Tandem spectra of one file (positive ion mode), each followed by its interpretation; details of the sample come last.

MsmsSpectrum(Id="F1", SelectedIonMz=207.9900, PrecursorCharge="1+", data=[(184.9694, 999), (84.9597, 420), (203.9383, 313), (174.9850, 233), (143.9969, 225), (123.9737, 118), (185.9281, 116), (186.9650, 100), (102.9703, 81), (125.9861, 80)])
Reads as inorganic or metal-containing ion. tR 517 s.

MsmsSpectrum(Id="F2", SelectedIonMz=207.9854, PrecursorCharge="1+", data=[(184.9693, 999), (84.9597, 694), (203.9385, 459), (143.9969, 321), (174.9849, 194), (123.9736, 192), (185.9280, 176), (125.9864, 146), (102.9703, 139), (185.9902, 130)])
Reads as inorganic or metal-containing ion. tR 494 s.

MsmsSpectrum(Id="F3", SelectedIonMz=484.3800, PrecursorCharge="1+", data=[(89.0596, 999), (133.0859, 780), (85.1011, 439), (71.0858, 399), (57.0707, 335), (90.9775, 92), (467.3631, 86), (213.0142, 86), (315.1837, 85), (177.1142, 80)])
Tentatively CCCCCCCCCCOCCOCCOCCOCCOCCOCCOCCO or a related isomer (C24H50O8, [M+NH4]+). Likely class: Organooxygen compounds. tR 457 s.
Peak formulas, by exact mass: 57.0707 C4H9+ | 71.0858 C5H11+ | 85.1011 C6H13+ | 89.0596 C4H9O2+ | 133.0859 C6H13O3+
Ranked candidates for C24H50O8 [M+NH4]+: CCCCCCCCCCOCCOCCOCCOCCOCCOCCOCCO: 0.47 | none of these: 0.53

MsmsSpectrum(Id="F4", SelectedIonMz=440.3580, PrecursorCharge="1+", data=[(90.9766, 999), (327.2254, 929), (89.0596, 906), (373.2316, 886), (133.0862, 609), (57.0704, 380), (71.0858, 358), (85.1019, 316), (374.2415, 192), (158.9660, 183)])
C22H50NO7+; most likely C22H46O7 as [M+NH4]+. No structure assigned. tR 453 s.

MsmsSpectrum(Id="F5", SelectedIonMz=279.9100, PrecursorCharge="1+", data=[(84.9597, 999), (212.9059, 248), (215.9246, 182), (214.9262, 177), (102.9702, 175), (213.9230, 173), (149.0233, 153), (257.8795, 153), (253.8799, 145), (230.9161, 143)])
Reads as inorganic or metal-containing ion. A better scan would help confirm this. tR 469 s.

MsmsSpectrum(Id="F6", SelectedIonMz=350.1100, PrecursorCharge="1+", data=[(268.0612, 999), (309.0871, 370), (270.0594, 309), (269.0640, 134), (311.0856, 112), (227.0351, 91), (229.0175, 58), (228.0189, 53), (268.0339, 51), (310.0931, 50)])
Unassigned. tR 463 s.

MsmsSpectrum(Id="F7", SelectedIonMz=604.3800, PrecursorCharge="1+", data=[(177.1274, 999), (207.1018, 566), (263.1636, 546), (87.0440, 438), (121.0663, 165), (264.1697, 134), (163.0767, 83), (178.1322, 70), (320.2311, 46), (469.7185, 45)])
[M+NH4]+ of C34H50O8; best candidate, uncertain: Cc1cc(CCC(=O)OCCOCCOCCOC(=O)CCc2cc(C)c(O)c(C(C)(C)C)c2)cc(C(C)(C)C)c1O. Likely class: Benzene and substituted derivatives. tR 454 s.
Peak formulas, by exact mass: 87.0440 C4H7O2+ | 177.1274 C12H17O+ | 207.1018 C12H15O3+ | 263.1636 C16H23O3+
Ranked candidates for C34H50O8 [M+NH4]+: Cc1cc(CCC(=O)OCCOCCOCCOC(=O)CCc2cc(C)c(O)c(C(C)(C)C)c2)cc(C(C)(C)C)c1O: 0.65 | none of these: 0.35

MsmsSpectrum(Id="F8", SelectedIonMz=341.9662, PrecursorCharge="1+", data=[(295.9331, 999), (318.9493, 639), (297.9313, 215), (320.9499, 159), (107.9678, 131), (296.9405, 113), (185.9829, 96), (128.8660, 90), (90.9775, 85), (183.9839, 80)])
Reads as inorganic or metal-containing ion. tR 444 s.

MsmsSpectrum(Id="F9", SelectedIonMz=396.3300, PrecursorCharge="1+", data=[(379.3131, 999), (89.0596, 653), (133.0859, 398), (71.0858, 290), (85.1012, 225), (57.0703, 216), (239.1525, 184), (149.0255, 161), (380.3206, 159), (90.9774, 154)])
C20H46NO6+; most likely C20H42O6 as [M+NH4]+. No structure assigned. tR 438 s.

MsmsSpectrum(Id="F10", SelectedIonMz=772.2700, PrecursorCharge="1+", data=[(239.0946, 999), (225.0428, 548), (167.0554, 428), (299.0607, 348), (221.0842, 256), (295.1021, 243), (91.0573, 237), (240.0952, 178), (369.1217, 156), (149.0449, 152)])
Reads as siloxane background ion. tR 438 s.

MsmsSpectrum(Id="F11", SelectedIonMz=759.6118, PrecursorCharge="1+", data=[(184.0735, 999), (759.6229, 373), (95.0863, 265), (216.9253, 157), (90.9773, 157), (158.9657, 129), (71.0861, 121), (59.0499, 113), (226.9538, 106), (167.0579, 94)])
Unknown. tR 440 s.

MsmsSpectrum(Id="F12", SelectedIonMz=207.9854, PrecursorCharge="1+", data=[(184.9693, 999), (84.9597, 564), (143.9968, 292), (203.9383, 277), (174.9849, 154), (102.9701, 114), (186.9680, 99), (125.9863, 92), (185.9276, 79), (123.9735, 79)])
Reads as inorganic or metal-containing ion. tR 537 s.

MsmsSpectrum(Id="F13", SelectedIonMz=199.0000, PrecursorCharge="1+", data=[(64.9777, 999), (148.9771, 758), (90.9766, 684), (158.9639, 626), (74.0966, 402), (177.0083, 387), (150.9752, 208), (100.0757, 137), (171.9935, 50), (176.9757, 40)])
Reads as inorganic or metal-containing ion. tR 442 s.

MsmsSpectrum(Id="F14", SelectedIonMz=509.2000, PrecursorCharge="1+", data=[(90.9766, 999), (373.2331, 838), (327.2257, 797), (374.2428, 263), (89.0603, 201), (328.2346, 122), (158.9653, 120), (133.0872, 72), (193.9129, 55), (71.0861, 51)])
Best ion formula, uncertain: C25H33O11+. The call may need more than this one scan. Some main peaks are unassigned, so the spectrum may be mixed. tR 444 s.

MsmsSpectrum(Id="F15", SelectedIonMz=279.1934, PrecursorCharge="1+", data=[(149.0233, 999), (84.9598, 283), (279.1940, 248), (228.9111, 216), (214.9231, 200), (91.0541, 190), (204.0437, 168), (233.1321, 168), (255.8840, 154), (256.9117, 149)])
Best ion formula, uncertain: C20H24N+. The selected precursor is its M+1 isotope peak. tR 514 s.

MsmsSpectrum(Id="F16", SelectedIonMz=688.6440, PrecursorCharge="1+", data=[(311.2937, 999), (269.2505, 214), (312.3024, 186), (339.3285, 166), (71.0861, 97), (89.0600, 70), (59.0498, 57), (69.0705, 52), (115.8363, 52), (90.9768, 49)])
Ranked ion formulas (unconfirmed): C41H86NO6+, score 0.45. tR 452 s.

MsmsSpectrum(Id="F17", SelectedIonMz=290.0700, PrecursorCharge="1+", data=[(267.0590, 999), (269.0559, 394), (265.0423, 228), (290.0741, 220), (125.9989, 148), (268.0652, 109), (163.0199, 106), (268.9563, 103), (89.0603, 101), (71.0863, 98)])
Unassigned. tR 435 s.

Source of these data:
Acquired on: Q Exactive
Preparation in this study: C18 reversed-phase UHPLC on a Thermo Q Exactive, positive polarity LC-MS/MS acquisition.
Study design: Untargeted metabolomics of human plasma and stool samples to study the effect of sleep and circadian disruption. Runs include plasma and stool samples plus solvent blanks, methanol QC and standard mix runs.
Run type: standard
Method: C18 RP-UHPLC, positive mode, Q Exactive
Dataset: ONR HumanStudy
